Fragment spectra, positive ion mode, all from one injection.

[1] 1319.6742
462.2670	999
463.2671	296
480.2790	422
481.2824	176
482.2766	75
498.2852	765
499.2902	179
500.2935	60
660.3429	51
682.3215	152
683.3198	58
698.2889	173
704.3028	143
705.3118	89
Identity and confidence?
C64H107N2O22S2+; most likely C32H53NO11S as [2M+H]+. No structure assigned. Likely class: Steroids and steroid derivatives. This ion alone may not settle the call. Elutes at 4.7 min.

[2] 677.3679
126.0228	94 C2H8NO3S+
148.0043	236
337.2522	163
395.2533	53 C21H35N2O5+
462.2682	999 C22H40NO9+
463.2703	309
464.2695	97 C22H42NO7S+
480.2763	319
481.2820	114
484.2465	77
498.2917	47
502.2643	155 C24H40NO10+
520.2688	442
557.3113	295 C24H49N2O10S+
What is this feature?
C32H57N2O11S+; most likely C32H53NO11S as [M+NH4]+. No structure assigned. Likely class: Steroids and steroid derivatives. This ion alone may not settle the call. Elutes at 4.7 min.

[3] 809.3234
299.1401	999 C17H19N2O3+
300.1438	210
301.1198	153 C16H17N2O4+
331.1311	81 C17H19N2O5+
421.3459	93
439.3578	138
441.1644	187
443.1815	228
457.3699	194
461.1925	483 C23H29N2O8+
462.1951	126
647.2715	996
648.2747	421
809.3252	951 C40H49N4O14+ (precursor)
What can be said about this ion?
Tentative composition C40H49N4O14+. Elutes at 5.2 min.

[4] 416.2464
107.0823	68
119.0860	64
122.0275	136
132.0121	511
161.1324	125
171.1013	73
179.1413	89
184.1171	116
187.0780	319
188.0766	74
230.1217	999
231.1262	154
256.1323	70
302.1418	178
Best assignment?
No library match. Formula: undetermined. Low-mass fragments fit 161.1324 C12H17+, 119.0860 C9H11+. Elutes at 4.9 min.

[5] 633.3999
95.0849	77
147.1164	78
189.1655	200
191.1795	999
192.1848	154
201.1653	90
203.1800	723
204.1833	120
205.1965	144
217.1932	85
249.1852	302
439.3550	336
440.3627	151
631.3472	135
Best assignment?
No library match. Formula: undetermined. Low-mass fragments fit 147.1164 C11H15+, 95.0849 C7H11+. Elutes at 5.1 min.

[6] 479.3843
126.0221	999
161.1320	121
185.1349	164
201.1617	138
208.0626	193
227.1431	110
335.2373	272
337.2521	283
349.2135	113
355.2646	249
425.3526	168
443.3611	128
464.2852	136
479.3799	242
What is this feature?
Tentative composition C28H51N2O4+. Elutes at 4.5 min.

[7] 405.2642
97.0643	145 C6H9O+
145.1020	190 C11H13+
209.1312	317
210.1380	167
227.1425	329 C16H19O+
241.1602	246 C17H21O+
253.1619	157
268.1842	463
311.2018	157 C21H27O2+ loss of C3H10O3
333.2255	189
351.2315	360 C24H31O2+ loss of 3 H2O
369.2436	999 C24H33O3+ loss of 2 H2O
370.2444	176
405.2632	171 C24H37O5+ (precursor)
Which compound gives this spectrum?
Tentatively 7alpha,12alpha-dihydroxy-3-oxochol-4-en-24-oate, CC(CCC(=O)O)C1CCC2C3C(O)CC4=CC(=O)CCC4(C)C3CC(O)C12C or a related isomer (C24H36O5, [M+H]+). Likely class: Steroids and steroid derivatives. Elutes at 4.9 min.
Structure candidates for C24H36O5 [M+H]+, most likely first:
7alpha,12alpha-dihydroxy-3-oxochol-4-en-24-oate, CC(CCC(=O)O)C1CCC2C3C(O)CC4=CC(=O)CCC4(C)C3CC(O)C12C 0.36
3alpha,12alpha-Dihydroxy-6-oxo-5beta-chol-7-en-24-oic Acid, CC(CCC(=O)O)C1CCC2C3=CC(=O)C4CC(O)CCC4(C)C3CC(O)C21C 0.12
something else 0.52

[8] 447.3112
97.0655	286 C6H9O+
145.1017	373 C11H13+
147.1185	224
159.1171	266 C12H15+
173.0971	236 C12H13O+
227.1433	241 C16H19O+
241.1615	260
267.1731	346
268.1815	588 C19H24O+•
315.2303	249
365.2837	357 C26H37O+ loss of CH6O4
393.2792	759 C27H37O2+ loss of 3 H2O
394.2806	245
411.2890	999 C27H39O3+ loss of 2 H2O
What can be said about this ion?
Tentatively 7alpha,12alpha-dihydroxy-3-oxocholest-4-en-27-oic acid, CC(CCCC(C)C1CCC2C3C(O)CC4=CC(=O)CCC4(C)C3CC(O)C12C)C(=O)O (C27H42O5, [M+H]+). Likely class: Steroids and steroid derivatives. Elutes at 5.2 min.
Structure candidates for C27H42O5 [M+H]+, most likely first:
7alpha,12alpha-dihydroxy-3-oxocholest-4-en-27-oic acid, CC(CCCC(C)C1CCC2C3C(O)CC4=CC(=O)CCC4(C)C3CC(O)C12C)C(=O)O 0.69
CC(CCC(=O)C(C)(C)O)C1CCC2C3C(O)CC4=CC(=O)CCC4(C)C3CC(O)C12C 0.05
something else 0.26

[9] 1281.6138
127.0387	110 C6H7O3+
145.0509	118
159.0292	122 C6H7O5+
163.0590	142
169.0512	104
187.0604	320 C8H11O5+
205.0708	999 C8H13O6+
247.0828	116 C10H15O7+
421.3481	453 C30H45O+
422.3520	123
439.3569	500 C30H47O2+
440.3646	190 C30H48O2+•
457.3672	456 C30H49O3+
458.3707	184
What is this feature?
Tentatively CC(=O)OC1C(OC2C(O)C(C)(C)CC3C4=CCC5C6(C)CCC(OC7OC(C(=O)O)C(O)C(O)C7OC7OC(CO)C(O)C(O)C7OC7OC(CO)C(O)C(O)C7O)C(C)(CO)C6CCC5(C)C4(C)CCC32C)OCC(O)C1OC1OCC(O)C(O)C1O or a related isomer (C60H96O29, [M+H]+). Elutes at 4.3 min.

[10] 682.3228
148.0042	563 C2H7NNaO3S+
395.2580	96
462.2682	100
463.2707	89
464.2696	65 C22H42NO7S+
484.2484	174
502.2591	342 C26H41NNaO5S+
503.2634	122
520.2712	999 C26H43NNaO6S+
521.2742	334
522.2730	75
557.3089	505 C30H46NaO8+
558.3120	195
682.3223	944 C32H53NNaO11S+ (precursor)
What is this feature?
C32H53NNaO11S+; most likely C32H53NO11S as [M+Na]+. No structure assigned. Likely class: Steroids and steroid derivatives. Elutes at 4.7 min.
Structure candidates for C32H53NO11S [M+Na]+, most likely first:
CC(CCC(=O)NCCS(=O)(=O)O)C1CCC2C3C(=O)CC4CC(OC5OC(CO)C(O)C(O)C5O)CCC4(C)C3CCC12C (in silico) 0.14
CC(CCC(=O)NCCS(=O)(=O)O)C1CCC2C3C(OC4OC(CO)C(O)C(O)C4O)CC4CC(=O)CCC4(C)C3CCC12C (in silico) 0.04
something else 0.82

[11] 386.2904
67.0551	56 C5H7+
81.0703	177 C6H9+
83.0860	119 C6H11+
85.0288	103 C4H5O2+
95.0860	750 C7H11+
96.0890	61
97.1014	80 C7H13+
109.1013	674 C8H13+
110.1045	51
123.1169	175 C9H15+
144.1023	191 C7H14NO2+
165.1642	345 C12H21+
183.1746	362 C12H23O+
386.2904	999 C21H40NO5+ (precursor)
Best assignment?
C21H40NO5+; most likely C21H39NO5 as [M+H]+. No structure assigned. Elutes at 5.4 min.

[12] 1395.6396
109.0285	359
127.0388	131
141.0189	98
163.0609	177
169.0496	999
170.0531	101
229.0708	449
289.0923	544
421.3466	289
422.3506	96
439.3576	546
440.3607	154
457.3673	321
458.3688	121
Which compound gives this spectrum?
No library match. Formula: undetermined. Low-mass fragments fit 141.0189 C6H5O4+. Elutes at 4.8 min.

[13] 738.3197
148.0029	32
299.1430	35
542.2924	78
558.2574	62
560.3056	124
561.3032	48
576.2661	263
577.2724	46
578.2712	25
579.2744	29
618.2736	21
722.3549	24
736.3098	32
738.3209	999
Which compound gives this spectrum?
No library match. Formula: undetermined. Mass differences fit C6H10O5 to 576.2661, C6H12O6 to 558.2574. Elutes at 5.0 min.

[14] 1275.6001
109.0285	388 C6H5O2+
127.0391	74 C6H7O3+
141.0187	76 C6H5O4+
169.0499	999 C8H9O4+
170.0532	77
211.0610	100 C10H11O5+
271.0817	195 C12H15O7+
331.1029	581 C14H19O9+
332.1059	88
421.3477	123 C30H45O+
439.3571	211 C30H47O2+
440.3599	58
457.3685	138 C30H49O3+
458.3714	54
Which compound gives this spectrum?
Likely Soyasaponin Af, CC(=O)OCC1OC(OC2C(O)COC(OC3C(O)C(C)(C)CC4C5=CCC6C7(C)CCC(OC8OC(C(=O)O)C(O)C(O)C8OC8OC(CO)C(O)C(O)C8O)C(C)(CO)C7CCC6(C)C5(C)CCC43C)C2O)C(OC(C)=O)C(OC(C)=O)C1OC(C)=O or a close isomer (C61H94O28, [M+H]+). Likely class: Organooxygen compounds. Elutes at 5.2 min.
Structure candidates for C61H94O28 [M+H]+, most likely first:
Soyasaponin Af, CC(=O)OCC1OC(OC2C(O)COC(OC3C(O)C(C)(C)CC4C5=CCC6C7(C)CCC(OC8OC(C(=O)O)C(O)C(O)C8OC8OC(CO)C(O)C(O)C8O)C(C)(CO)C7CCC6(C)C5(C)CCC43C)C2O)C(OC(C)=O)C(OC(C)=O)C1OC(C)=O 0.78
something else 0.22

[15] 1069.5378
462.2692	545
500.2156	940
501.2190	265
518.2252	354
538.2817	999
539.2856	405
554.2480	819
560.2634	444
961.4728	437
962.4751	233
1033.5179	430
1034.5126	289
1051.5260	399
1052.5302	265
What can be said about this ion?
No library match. Formula: undetermined. Mass differences fit H2O to 1051.5260, 2 H2O to 1033.5179. Elutes at 4.6 min.

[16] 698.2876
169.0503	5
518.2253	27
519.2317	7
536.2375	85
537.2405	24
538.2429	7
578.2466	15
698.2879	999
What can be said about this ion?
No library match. Formula candidates: C29H48NO18+ 0.68. If C29H48NO18+: peaks explained: 578.2466 C25H40NO14+, 536.2375 C23H38NO13+, 518.2253 C23H36NO12+, 169.0503 C8H9O4+. Mass differences fit C6H10O5 to 536.2375, C6H12O6 to 518.2253. Elutes at 4.7 min.

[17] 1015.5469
141.0162	125
189.1652	81
201.1642	64 C15H21+
203.1792	84 C15H23+
217.1960	96 C16H25+
405.3519	263 C30H45+
406.3531	72
423.3629	999 C30H47O+
424.3644	379
425.3661	89
511.3814	110 C33H51O4+
581.3797	106
582.3831	65
599.3887	88
Annotation?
C51H83O20+; most likely C51H82O20 as [M+H]+. No structure assigned. Elutes at 5.5 min.

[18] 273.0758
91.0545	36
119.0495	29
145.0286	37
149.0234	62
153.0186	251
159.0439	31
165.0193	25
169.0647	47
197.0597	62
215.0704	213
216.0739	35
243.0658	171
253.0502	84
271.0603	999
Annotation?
C15H13O5+; most likely C15H12O5 as [M+H]+. No structure assigned. Elutes at 4.5 min.

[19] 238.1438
91.0558	24
94.0663	27
109.0636	91
109.1021	25
119.0857	60 C9H11+
121.0886	30
136.1121	244 C9H14N+
137.0958	41 C9H13O+
148.0756	191 C9H10NO+ loss of C4H10O2
149.0842	39
150.1283	39
178.1229	999 C11H16NO+ loss of C2H4O2
179.1268	113
238.1410	95
Which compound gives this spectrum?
C13H20NO3+; most likely C13H19NO3 as [M+H]+. No structure assigned. Elutes at 5.2 min.

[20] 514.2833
126.0225	552 C2H8NO3S+
208.0642	245 C7H14NO4S+
227.1437	404 C16H19O+
235.1475	183 C18H19+
307.2421	189 C23H31+
317.2265	307 C24H29+
335.2380	999 C24H31O+
336.2398	244
337.2505	194
353.2472	657 C24H33O2+
354.2507	205
460.2516	354 C26H38NO4S+ loss of 3 H2O
462.2670	305
478.2632	421 C26H40NO5S+ loss of 2 H2O
Annotation?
Tentatively 7-oxo-taurodeoxycholate, CC(CCC(=O)NCCS(=O)(=O)O)C1CCC2C3C(=O)CC4CC(O)CCC4(C)C3CC(O)C12C (C26H43NO7S, [M+H]+). Likely class: Steroids and steroid derivatives. Elutes at 4.3 min.
Structure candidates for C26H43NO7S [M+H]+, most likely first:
7-oxo-taurodeoxycholate, CC(CCC(=O)NCCS(=O)(=O)O)C1CCC2C3C(=O)CC4CC(O)CCC4(C)C3CC(O)C12C 0.70
something else 0.30

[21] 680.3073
109.0288	367 C6H5O2+
127.0390	505 C6H7O3+
141.0188	152 C6H5O4+
148.0042	553
163.0601	179 C6H11O5+
187.0607	450 C8H11O5+
247.0818	146 C10H15O7+
421.3474	227 C30H45O+
439.3573	345
457.3683	320
500.2454	293 C26H39NNaO5S+
518.2552	999 C26H41NNaO6S+
519.2577	312
680.3075	178 C32H51NNaO11S+ (precursor)
Identity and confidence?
C32H51NNaO11S+; most likely C32H51NO11S as [M+Na]+. No structure assigned. This ion alone may not settle the call. Elutes at 4.4 min.

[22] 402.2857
81.0709	94 C6H9+
85.0282	108 C4H5O2+
93.0697	84 C7H9+
95.0858	316 C7H11+
107.0862	94 C8H11+
121.1010	217 C9H13+
137.1328	318 C10H17+
144.1024	114 C7H14NO2+
145.0483	97
155.1431	390 C10H19O+
163.1485	425 C12H19+
181.1590	382 C12H21O+
199.1698	207 C12H23O2+
402.2859	999 C21H40NO6+ (precursor)
Which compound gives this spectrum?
C21H40NO6+; most likely C21H39NO6 as [M+H]+. No structure assigned. Elutes at 4.7 min.

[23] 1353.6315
109.0286	373 C6H5O2+
127.0390	270 C6H7O3+
163.0606	273 C6H11O5+
169.0498	999 C8H9O4+
187.0601	536 C8H11O5+
247.0815	964 C10H15O7+
379.1232	182 C15H23O11+
421.3469	430 C30H45O+
422.3507	150
439.3572	747 C30H47O2+
440.3611	218
457.3678	571 C30H49O3+
458.3719	182
615.3892	139
Which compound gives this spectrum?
C63H101O31+; most likely C63H100O31 as [M+H]+. No structure assigned. Likely class: Organooxygen compounds. Elutes at 4.4 min.
Structure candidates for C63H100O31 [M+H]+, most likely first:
CC(=O)OCC1OC(OC2C(O)COC(OC3C(O)C(C)(C)CC4C5=CCC6C7(C)CCC(OC8OC(C(=O)O)C(O)C(O)C8OC8OC(CO)C(O)C(O)C8OC8OC(CO)C(O)C(O)C8O)C(C)(CO)C7CCC6(C)C5(C)CCC43C)C2O)C(O)C(O)C1OC(C)=O (in silico) 0.07
CC(=O)OCC1OC(OC2C(O)COC(OC3C(O)C(C)(C)CC4C5=CCC6C7(C)CCC(OC8OC(C(=O)O)C(O)C(O)C8OC8OC(CO)C(O)C(O)C8OC8OC(CO)C(O)C(O)C8O)C(C)(CO)C7CCC6(C)C5(C)CCC43C)C2O)C(O)C(OC(C)=O)C1O (in silico) 0.05
something else 0.88

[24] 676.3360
208.0644	104 C7H14NO4S+
227.1438	94 C16H19O+
253.1593	83 C18H21O+
317.2270	103 C24H29+
335.2379	727 C24H31O+
336.2414	192
353.2481	141 C24H33O2+
460.2521	649
461.2556	207
478.2625	999 C26H40NO5S+
479.2657	320
480.2648	83
496.2725	122 C26H42NO6S+
514.2834	89 C26H44NO7S+
What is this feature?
C32H54NO12S+; most likely C32H53NO12S as [M+H]+. No structure assigned. Likely class: Steroids and steroid derivatives. Elutes at 4.3 min.

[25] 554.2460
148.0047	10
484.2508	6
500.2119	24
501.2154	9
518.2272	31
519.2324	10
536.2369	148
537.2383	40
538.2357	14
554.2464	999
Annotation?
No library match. Formula: undetermined. Mass differences fit H2O to 536.2369, 2 H2O to 518.2272. Elutes at 4.6 min.

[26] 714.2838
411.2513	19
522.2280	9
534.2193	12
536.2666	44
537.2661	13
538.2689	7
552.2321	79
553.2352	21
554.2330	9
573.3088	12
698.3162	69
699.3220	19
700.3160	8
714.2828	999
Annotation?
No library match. Formula: undetermined. Mass differences fit C6H10O5 to 552.2321, C6H12O6 to 534.2193. Elutes at 4.3 min.

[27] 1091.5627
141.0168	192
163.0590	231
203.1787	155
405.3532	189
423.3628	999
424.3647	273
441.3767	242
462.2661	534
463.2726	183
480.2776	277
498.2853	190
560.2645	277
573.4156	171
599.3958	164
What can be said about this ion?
Tentatively CC1(C)CC2C3=CCC4C5(C)CCC(OC6OC(C(=O)O)C(O)C(O)C6OC6OC(CO)C(O)C(O)C6OC6OC(CO)C(O)C(O)C6O)C(C)(CO)C5CCC4(C)C3(C)CCC2(C)CC1OC1OCC(O)C(O)C1O or a related isomer (C53H86O23, [M+H]+). Elutes at 4.6 min.

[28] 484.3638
79.0548	49 C6H7+
85.0287	124 C4H5O2+
93.0685	46
95.0854	61 C7H11+
107.0882	63
109.1014	90 C8H13+
121.1002	56
123.1170	121 C9H15+
135.1171	158 C10H15+
144.1040	57
147.1158	63
149.1339	54
153.1268	82 C10H17O+
484.3656	999 C27H50NO6+ (precursor)
Annotation?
Tentative composition C27H50NO6+. Elutes at 5.0 min.

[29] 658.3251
126.0223	261 C2H8NO3S+
209.1317	106 C16H17+
317.2276	92 C24H29+
335.2364	422 C24H31O+
336.2422	140
353.2483	576 C24H33O2+
354.2557	146 C24H34O2+•
460.2525	276
476.2476	103
478.2628	999 C26H40NO5S+
479.2634	341
502.2272	353 C23H36NO11+
520.2410	289
538.2537	172
What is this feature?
C32H52NO11S+; most likely C32H51NO11S as [M+H]+. No structure assigned. Elutes at 4.4 min.
Structure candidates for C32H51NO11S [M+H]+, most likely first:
CC(CCC(=O)NCCS(=O)(=O)O)C1CCC2C3C(OC4OC(CO)C(O)C(O)C4O)CC4=CC(=O)CCC4(C)C3CCC12C (in silico) 0.11
CC(CCC(=O)NCCS(=O)(=O)O)C1CCC2C3CCC4=CC(=O)CCC4(C)C3CC(OC3OC(CO)C(O)C(O)C3O)C12C (in silico) 0.05
something else 0.84

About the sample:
Sample origin: Acinonyx jubatus
Mass spectrometer: maXis
Run details: treatment: original diet (Special Beef); method: C18 positive ESI maXis; material: feces; health: healthy
Project: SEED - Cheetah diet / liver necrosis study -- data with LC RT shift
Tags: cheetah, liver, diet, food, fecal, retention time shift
